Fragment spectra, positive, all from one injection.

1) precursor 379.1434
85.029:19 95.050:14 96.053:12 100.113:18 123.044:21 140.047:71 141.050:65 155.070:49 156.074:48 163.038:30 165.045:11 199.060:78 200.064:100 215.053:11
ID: The ion is C15H24NO10+. Class: Tannins. The selected precursor is its M+1 isotope peak. Elutes at 0.7 min.

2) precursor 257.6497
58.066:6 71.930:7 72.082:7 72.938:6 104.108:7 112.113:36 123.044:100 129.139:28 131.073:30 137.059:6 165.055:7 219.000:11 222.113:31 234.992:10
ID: No formula scored well. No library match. Elutes at 0.8 min.

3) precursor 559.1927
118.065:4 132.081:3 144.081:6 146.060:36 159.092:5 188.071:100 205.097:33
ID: Low-mass fragments fit 144.081 C10H10N+. Ranked ion formulas (unconfirmed): C27H31N2O11+, score 0.24. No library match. Elutes at 0.8 min.

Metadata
Source: Solanum tuberosum
Mass spectrometer: Orbitrap
This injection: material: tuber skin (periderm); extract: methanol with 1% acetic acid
